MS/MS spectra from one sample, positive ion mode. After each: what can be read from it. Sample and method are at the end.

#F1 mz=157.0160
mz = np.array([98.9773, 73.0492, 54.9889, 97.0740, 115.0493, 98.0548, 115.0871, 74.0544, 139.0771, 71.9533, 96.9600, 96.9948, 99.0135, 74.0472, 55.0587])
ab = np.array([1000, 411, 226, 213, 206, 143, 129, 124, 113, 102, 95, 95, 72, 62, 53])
Likely inorganic or metal-containing ion. A better scan would help confirm this. Estimated probability 0.75. Retention 18.3 min.

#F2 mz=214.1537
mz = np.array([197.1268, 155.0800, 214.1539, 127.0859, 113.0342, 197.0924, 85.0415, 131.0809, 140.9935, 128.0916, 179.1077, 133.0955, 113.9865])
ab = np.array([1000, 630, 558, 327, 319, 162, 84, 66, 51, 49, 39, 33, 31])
Best ion formula, uncertain: C10H20N3O2+. A better scan would help confirm this. Estimated probability 0.83. Retention 17.9 min.
Peak assignments: 113.0342 C4H5N2O2+; 127.0859 C6H11N2O+ loss of C4H9NO; 131.0809 C5H11N2O2+ loss of C5H9N; 197.1268 C10H17N2O2+ loss of NH3; 214.1539 C10H20N3O2+ (precursor)

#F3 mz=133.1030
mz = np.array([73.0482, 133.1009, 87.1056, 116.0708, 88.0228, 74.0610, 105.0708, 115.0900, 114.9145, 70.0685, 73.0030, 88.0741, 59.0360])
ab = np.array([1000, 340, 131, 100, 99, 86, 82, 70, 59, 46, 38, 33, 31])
Likely siloxane background ion. Estimated probability 0.95. Retention 18.1 min.

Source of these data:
Species named by the depositors: Homo sapiens
Study: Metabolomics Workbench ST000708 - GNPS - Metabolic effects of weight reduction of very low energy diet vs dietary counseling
